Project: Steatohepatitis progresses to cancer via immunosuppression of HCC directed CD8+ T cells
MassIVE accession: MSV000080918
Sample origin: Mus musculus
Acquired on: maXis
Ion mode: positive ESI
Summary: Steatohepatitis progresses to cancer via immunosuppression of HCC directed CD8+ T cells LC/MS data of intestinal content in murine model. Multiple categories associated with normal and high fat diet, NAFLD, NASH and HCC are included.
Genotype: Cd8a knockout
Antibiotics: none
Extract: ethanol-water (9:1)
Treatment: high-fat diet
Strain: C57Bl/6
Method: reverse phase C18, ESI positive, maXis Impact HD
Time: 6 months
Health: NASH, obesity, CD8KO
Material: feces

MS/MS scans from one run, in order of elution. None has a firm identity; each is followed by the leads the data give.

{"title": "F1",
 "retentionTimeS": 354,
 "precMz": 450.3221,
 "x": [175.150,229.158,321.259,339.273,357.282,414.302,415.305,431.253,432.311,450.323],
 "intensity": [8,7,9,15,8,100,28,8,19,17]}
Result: Tentatively glycodeoxycholic acid, CC(CCC(=O)NCC(=O)O)C1CCC2C3CCC4CC(O)CCC4(C)C3CC(O)C12C or a related isomer (C26H43NO5, [M+H]+). Likely class: Steroids and steroid derivatives. A better scan would help confirm this. Confidence 0.51.
Ranked candidates for C26H43NO5 [M+H]+: 42% glycodeoxycholic acid, CC(CCC(=O)NCC(=O)O)C1CCC2C3CCC4CC(O)CCC4(C)C3CC(O)C12C | 58% none of these
Fragment ions: 450.323 precursor | 432.311 C26H42NO4+ (H2O lost) | 414.302 C26H40NO3+ (2 H2O lost) | 321.259 C24H33+ (C2H11NO5 lost) | 229.158 C16H21O+

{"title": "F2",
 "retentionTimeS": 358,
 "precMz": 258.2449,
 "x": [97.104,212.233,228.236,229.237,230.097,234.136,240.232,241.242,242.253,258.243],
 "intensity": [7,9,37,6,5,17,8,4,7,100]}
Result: Best ion formula, uncertain: C15H32NO2+.

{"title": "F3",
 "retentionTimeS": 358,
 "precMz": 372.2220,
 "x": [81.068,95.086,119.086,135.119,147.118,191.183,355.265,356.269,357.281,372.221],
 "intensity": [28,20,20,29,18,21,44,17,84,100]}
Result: Low-mass fragments fit 119.086 C9H11+, 95.086 C7H11+.

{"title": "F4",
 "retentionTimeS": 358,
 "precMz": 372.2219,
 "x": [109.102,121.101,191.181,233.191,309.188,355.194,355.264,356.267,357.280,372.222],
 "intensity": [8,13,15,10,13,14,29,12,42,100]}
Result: Neutral losses: NH3 to 355.194. Low-mass fragments fit 121.101 C9H13+, 109.102 C8H13+.

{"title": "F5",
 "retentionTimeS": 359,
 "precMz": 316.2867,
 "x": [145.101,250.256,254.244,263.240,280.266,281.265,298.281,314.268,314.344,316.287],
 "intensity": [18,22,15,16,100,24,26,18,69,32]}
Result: Best ion formula, uncertain: C18H38NO3+.

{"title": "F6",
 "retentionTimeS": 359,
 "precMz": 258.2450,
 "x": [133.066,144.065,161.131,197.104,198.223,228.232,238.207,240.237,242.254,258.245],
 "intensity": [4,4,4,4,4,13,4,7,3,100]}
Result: Best ion formula, uncertain: C15H32NO2+.

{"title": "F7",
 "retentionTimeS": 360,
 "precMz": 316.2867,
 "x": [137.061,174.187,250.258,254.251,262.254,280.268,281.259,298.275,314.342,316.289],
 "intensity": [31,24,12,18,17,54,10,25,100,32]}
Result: Best ion formula, uncertain: C18H38NO3+.

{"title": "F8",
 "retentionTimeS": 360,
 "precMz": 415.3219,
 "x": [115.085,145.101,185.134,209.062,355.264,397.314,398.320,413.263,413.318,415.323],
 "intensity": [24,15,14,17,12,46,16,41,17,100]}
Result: The ion is C27H43O3+.

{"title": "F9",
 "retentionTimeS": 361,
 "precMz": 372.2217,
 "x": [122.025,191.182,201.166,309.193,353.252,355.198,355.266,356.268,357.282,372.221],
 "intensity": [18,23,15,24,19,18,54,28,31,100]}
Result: Unassigned.

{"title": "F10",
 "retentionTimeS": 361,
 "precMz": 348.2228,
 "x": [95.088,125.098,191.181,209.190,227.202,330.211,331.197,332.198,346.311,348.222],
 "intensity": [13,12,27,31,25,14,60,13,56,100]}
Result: Neutral losses: NH3 to 331.197, H2O to 330.211.

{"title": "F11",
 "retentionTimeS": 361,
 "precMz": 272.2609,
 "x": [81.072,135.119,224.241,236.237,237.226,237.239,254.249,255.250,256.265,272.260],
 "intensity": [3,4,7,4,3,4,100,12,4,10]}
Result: The ion is C16H34NO2+. A better scan would help confirm this. Confidence 0.95.
Fragment ions: 272.260 precursor | 254.249 C16H32NO+ (H2O lost) | 236.237 C16H30N+ (2 H2O lost)

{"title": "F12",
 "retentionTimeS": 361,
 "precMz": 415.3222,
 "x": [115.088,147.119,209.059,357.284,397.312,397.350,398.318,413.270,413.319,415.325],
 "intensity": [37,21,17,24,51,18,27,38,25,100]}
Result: The ion is C27H43O3+. Some main peaks are unassigned, so the spectrum may be mixed.

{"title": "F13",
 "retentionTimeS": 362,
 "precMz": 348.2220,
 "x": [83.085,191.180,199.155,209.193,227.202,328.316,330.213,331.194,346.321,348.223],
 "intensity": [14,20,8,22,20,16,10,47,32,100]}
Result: Best ion formula, uncertain: C17H34NO4S+.

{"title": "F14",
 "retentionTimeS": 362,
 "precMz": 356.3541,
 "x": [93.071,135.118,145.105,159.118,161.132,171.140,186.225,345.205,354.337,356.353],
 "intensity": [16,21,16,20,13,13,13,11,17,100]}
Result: Best ion formula, uncertain: C22H46NO2+.

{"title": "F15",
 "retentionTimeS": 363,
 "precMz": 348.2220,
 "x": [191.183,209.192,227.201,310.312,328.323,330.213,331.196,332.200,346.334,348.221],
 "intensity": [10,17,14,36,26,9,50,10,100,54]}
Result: Neutral losses: NH3 to 331.196.
